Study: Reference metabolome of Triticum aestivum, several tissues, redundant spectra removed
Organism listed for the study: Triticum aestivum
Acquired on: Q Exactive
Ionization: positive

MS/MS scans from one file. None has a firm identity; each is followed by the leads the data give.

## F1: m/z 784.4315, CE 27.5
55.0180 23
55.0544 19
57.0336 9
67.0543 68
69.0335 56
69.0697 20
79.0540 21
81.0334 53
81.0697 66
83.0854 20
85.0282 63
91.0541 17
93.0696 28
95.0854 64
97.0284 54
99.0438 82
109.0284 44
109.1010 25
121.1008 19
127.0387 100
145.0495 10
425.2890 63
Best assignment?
Low-mass fragments fit 145.0495 C6H9O4+, 127.0387 C6H7O3+, 121.1008 C9H13+, 109.1010 C8H13+, 109.0284 C6H5O2+, 99.0438 C5H7O2+, 97.0284 C5H5O2+, 95.0854 C7H11+, 93.0696 C7H9+, 91.0541 C7H7+, 85.0282 C4H5O2+, 83.0854 C6H11+, 81.0697 C6H9+, 81.0334 C5H5O+, 79.0540 C6H7+, 69.0697 C5H9+, 69.0335 C4H5O+, 67.0543 C5H7+, 57.0336 C3H5O+, 55.0544 C4H7+, 55.0180 C3H3O+. No confident formula. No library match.

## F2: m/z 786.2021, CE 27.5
65.0386 8 C5H5+
121.0281 3
139.0390 4 C7H7O3+
149.0232 100 C8H5O3+
193.0493 69 C10H9O4+
341.0652 4
385.0911 4 C20H17O8+
769.1744 18 C40H33O16+ (loss of NH3)
Best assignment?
Ion C40H36NO16+, likely [M+NH4]+ of C40H32O16; structure open.
Chance of each structure for C40H32O16 [M+NH4]+: O=C1OCCOC(=O)c2ccc(cc2)C(=O)OCCOC(=O)c2ccc(cc2)C(=O)OCCOC(=O)c2ccc(cc2)C(=O)OCCOC(=O)c2ccc1cc2: 0.52 | something else: 0.48

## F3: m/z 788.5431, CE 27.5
57.0701 4
60.0810 11 C3H10N+
71.0728 5
71.0855 4 C5H11+
81.0698 2
86.0963 53 C5H12N+
89.0598 8
98.9839 5 H4O4P+
124.9996 35 C2H6O4P+
133.0858 2
184.0730 100 C5H15NO4P+
788.5418 10 precursor
What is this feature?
Probably PS 36:2, C42H78NO10P, as [M+H]+.

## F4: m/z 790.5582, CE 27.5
60.0809 10 C3H10N+
71.0729 5
86.0963 47 C5H12N+
98.9839 4 H4O4P+
104.1069 3
124.9996 33 C2H6O4P+
184.0731 100 C5H15NO4P+
185.0764 3
650.4371 2
790.5585 6 precursor
Which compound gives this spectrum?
Tentatively the lipid PC 34:2;O2 (C42H80NO10P, [M+H]+).

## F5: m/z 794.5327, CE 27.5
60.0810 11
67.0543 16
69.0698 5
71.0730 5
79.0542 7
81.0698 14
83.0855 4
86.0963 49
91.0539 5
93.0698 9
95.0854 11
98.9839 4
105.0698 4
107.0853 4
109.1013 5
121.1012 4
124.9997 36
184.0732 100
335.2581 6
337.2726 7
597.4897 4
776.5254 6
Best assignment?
Low-mass fragments fit 95.0854 C7H11+, 93.0698 C7H9+, 86.0963 C5H12N+, 81.0698 C6H9+, 79.0542 C6H7+, 67.0543 C5H7+, 60.0810 C3H10N+. No confident formula. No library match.

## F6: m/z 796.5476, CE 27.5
60.0809 9 C3H10N+
71.0729 5
86.0962 50 C5H12N+
98.9839 4 H4O4P+
104.1066 4
124.9996 35 C2H6O4P+
184.0730 100 C5H15NO4P+
796.5460 11 precursor
Best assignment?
Ion C44H79NO9P+, likely [M+H]+ of C44H78NO9P; structure open. Class: Glycerophospholipids.

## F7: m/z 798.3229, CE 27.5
57.0337 10 C3H5O+
61.0285 8 C2H5O2+
69.0335 35 C4H5O+
69.0698 3
73.0282 7 C3H5O2+
81.0333 6 C5H5O+
85.0283 100 C4H5O2+
86.0963 78 C5H12N+
91.0389 6 C3H7O3+
97.0282 36 C5H5O2+
99.0439 10 C5H7O2+
101.0233 8 C4H5O3+
109.0282 8 C6H5O2+
115.0389 5 C5H7O3+
127.0387 77 C6H7O3+
132.1017 29 C6H14NO2+
145.0494 55 C6H9O4+
163.0598 21 C6H11O5+
259.0815 3
271.0803 4
289.0909 10 C12H17O8+
325.1121 21 C12H21O10+
Identity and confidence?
Ion formula probably C30H56NO23+.

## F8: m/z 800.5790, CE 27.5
60.0810 9 C3H10N+
71.0729 5
86.0963 48 C5H12N+
98.9840 4 H4O4P+
104.1068 3
124.9996 35 C2H6O4P+
184.0731 100 C5H15NO4P+
185.0765 3
782.5676 7 C44H81NO8P+ (loss of H2O)
What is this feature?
Ion formula probably C44H83NO9P+. Class: Glycerophospholipids.

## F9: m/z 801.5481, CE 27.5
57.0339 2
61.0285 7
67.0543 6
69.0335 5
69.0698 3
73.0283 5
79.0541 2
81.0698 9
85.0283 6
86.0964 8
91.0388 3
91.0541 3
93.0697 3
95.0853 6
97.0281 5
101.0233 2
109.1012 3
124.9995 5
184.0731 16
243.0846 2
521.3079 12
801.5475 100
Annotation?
Low-mass fragments fit 109.1012 C8H13+, 101.0233 C4H5O3+, 97.0281 C5H5O2+, 95.0853 C7H11+, 93.0697 C7H9+, 91.0541 C7H7+, 91.0388 C3H7O3+, 86.0964 C5H12N+, 85.0283 C4H5O2+, 81.0698 C6H9+, 79.0541 C6H7+, 73.0283 C3H5O2+, 69.0698 C5H9+, 69.0335 C4H5O+, 67.0543 C5H7+, 61.0285 C2H5O2+, 57.0339 C3H5O+. No confident formula. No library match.

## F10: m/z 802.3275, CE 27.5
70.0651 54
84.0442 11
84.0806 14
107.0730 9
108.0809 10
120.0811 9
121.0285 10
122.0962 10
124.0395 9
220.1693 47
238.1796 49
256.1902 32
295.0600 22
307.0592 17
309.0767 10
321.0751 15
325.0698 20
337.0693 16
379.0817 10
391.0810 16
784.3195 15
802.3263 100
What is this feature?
Low-mass fragments fit 124.0395 C6H6NO2+, 122.0962 C8H12N+, 120.0811 C8H10N+, 108.0809 C7H10N+, 84.0806 C5H10N+, 84.0442 C4H6NO+, 70.0651 C4H8N+. No confident formula. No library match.

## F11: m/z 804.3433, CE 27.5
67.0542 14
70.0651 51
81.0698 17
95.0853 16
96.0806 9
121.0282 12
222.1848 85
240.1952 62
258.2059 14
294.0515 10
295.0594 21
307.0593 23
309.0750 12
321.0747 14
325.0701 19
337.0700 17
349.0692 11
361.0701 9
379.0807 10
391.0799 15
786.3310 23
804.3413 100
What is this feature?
Mass differences fit H2O to 786.3310. Low-mass fragments fit 96.0806 C6H10N+, 95.0853 C7H11+, 81.0698 C6H9+, 70.0651 C4H8N+, 67.0542 C5H7+. No confident formula. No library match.

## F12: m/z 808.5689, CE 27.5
60.0809 9 C3H10N+
71.0729 5
86.0963 53 C5H12N+
98.9839 4 H4O4P+
104.1067 4
124.9997 37 C2H6O4P+
184.0732 100 C5H15NO4P+
650.4388 4
772.5388 2
790.5567 4
808.5712 4 precursor
Best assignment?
Tentatively CCCCCCCCCCCCCCCC(=O)OCC(COP(=O)([O-])OCC[N+](C)(C)C)OC(=O)CCCCCCCC1OOC(CCCCCCCC)O1 or a related isomer (C42H82NO11P, [M+H]+).
Chance of each structure for C42H82NO11P [M+H]+: CCCCCCCCCCCCCCCC(=O)OCC(COP(=O)([O-])OCC[N+](C)(C)C)OC(=O)CCCCCCCC1OOC(CCCCCCCC)O1: 0.33 | something else: 0.67

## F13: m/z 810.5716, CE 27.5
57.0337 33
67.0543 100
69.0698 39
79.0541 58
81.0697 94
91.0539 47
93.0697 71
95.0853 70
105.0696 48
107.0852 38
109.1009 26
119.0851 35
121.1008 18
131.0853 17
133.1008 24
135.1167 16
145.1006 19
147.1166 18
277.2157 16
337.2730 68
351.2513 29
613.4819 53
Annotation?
Low-mass fragments fit 147.1166 C11H15+, 145.1006 C11H13+, 135.1167 C10H15+, 133.1008 C10H13+, 131.0853 C10H11+, 121.1008 C9H13+, 119.0851 C9H11+, 109.1009 C8H13+, 107.0852 C8H11+, 105.0696 C8H9+, 95.0853 C7H11+, 93.0697 C7H9+, 91.0539 C7H7+, 81.0697 C6H9+, 79.0541 C6H7+, 69.0698 C5H9+, 67.0543 C5H7+, 57.0337 C3H5O+. No confident formula. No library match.

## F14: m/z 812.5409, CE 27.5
57.0701 6 C4H9+
60.0810 9 C3H10N+
67.0543 13 C5H7+
69.0701 5 C5H9+
71.0729 15
71.0855 6 C5H11+
79.0541 6 C6H7+
81.0697 11 C6H9+
86.0963 100 C5H12N+
93.0698 6 C7H9+
95.0853 8 C7H11+
98.9841 4
104.1071 5 C5H14NO+
107.0856 4
109.1014 4 C8H13+
124.9996 30
146.9815 24 C2H5NaO4P+
184.0731 90
629.4738 47
753.4665 77 C39H71NaO10P+ (loss of C3H9N)
754.4723 11
812.5399 68 precursor
What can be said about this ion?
Tentatively the lipid PC 34:2;O2 (C42H80NO10P, [M+Na]+).

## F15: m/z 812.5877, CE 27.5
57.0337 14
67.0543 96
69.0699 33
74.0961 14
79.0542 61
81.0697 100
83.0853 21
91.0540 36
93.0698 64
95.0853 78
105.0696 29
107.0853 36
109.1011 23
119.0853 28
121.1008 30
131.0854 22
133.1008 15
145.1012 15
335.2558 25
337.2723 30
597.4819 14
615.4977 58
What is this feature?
Low-mass fragments fit 145.1012 C11H13+, 133.1008 C10H13+, 131.0854 C10H11+, 121.1008 C9H13+, 119.0853 C9H11+, 109.1011 C8H13+, 107.0853 C8H11+, 105.0696 C8H9+, 95.0853 C7H11+, 93.0698 C7H9+, 91.0540 C7H7+, 83.0853 C6H11+, 81.0697 C6H9+, 79.0542 C6H7+, 74.0961 C4H12N+, 69.0699 C5H9+, 67.0543 C5H7+, 57.0337 C3H5O+. No confident formula. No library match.

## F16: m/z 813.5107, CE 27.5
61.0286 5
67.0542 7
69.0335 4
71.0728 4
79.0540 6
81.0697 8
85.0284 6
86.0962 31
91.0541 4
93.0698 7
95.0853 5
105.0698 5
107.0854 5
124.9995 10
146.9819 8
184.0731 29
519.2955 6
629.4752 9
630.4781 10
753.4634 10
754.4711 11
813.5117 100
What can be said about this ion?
Low-mass fragments fit 107.0854 C8H11+, 105.0698 C8H9+, 95.0853 C7H11+, 93.0698 C7H9+, 91.0541 C7H7+, 86.0962 C5H12N+, 85.0284 C4H5O2+, 81.0697 C6H9+, 79.0540 C6H7+, 69.0335 C4H5O+, 67.0542 C5H7+, 61.0286 C2H5O2+. No confident formula. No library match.

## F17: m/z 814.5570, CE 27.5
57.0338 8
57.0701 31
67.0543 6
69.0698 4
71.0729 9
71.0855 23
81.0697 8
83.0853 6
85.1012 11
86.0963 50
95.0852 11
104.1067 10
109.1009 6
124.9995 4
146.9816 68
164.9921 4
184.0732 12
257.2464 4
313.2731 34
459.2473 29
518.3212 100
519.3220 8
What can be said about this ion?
Low-mass fragments fit 109.1009 C8H13+, 104.1067 C5H14NO+, 95.0852 C7H11+, 86.0963 C5H12N+, 85.1012 C6H13+, 83.0853 C6H11+, 81.0697 C6H9+, 71.0855 C5H11+, 67.0543 C5H7+, 57.0701 C4H9+, 57.0338 C3H5O+. No confident formula. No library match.

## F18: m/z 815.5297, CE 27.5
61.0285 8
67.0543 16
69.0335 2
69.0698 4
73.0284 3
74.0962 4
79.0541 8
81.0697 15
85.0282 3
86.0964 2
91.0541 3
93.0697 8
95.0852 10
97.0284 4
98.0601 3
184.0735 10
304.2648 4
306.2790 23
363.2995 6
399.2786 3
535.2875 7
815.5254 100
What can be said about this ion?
Low-mass fragments fit 98.0601 C5H8NO+, 97.0284 C5H5O2+, 95.0852 C7H11+, 93.0697 C7H9+, 91.0541 C7H7+, 86.0964 C5H12N+, 85.0282 C4H5O2+, 81.0697 C6H9+, 79.0541 C6H7+, 74.0962 C4H12N+, 73.0284 C3H5O2+, 69.0698 C5H9+, 69.0335 C4H5O+, 67.0543 C5H7+, 61.0285 C2H5O2+. No confident formula. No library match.

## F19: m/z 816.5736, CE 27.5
60.0809 9 C3H10N+
71.0729 5
86.0963 50 C5H12N+
98.9839 4
104.1067 3
124.9996 36 C2H6O4P+
184.0731 100 C5H15NO4P+
185.0765 2
816.5740 5 precursor
What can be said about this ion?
Ion formula probably C44H83NO10P+. Class: Glycerophospholipids.

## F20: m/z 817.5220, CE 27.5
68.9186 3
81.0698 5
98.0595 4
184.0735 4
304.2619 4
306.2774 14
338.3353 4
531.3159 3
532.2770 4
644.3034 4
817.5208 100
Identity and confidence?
Low-mass fragments fit 98.0595 C5H8NO+, 81.0698 C6H9+. No confident formula. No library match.

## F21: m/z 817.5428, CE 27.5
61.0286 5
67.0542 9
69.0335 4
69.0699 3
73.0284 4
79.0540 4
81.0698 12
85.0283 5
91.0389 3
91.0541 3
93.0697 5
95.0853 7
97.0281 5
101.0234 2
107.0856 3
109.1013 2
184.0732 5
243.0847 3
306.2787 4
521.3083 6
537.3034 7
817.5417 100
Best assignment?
Low-mass fragments fit 109.1013 C8H13+, 107.0856 C8H11+, 101.0234 C4H5O3+, 97.0281 C5H5O2+, 95.0853 C7H11+, 93.0697 C7H9+, 91.0541 C7H7+, 91.0389 C3H7O3+, 85.0283 C4H5O2+, 81.0698 C6H9+, 79.0540 C6H7+, 73.0284 C3H5O2+, 69.0699 C5H9+, 69.0335 C4H5O+, 67.0542 C5H7+, 61.0286 C2H5O2+. No confident formula. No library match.

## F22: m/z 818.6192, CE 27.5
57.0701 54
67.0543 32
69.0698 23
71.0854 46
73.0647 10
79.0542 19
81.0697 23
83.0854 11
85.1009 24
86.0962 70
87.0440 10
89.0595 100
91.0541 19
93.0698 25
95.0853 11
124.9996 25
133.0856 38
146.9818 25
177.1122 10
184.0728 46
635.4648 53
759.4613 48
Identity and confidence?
Low-mass fragments fit 133.0856 C6H13O3+, 95.0853 C7H11+, 93.0698 C7H9+, 91.0541 C7H7+, 89.0595 C4H9O2+, 87.0440 C4H7O2+, 86.0962 C5H12N+, 85.1009 C6H13+, 83.0854 C6H11+, 81.0697 C6H9+, 79.0542 C6H7+, 73.0647 C4H9O+, 71.0854 C5H11+, 69.0698 C5H9+, 67.0543 C5H7+, 57.0701 C4H9+. No confident formula. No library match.
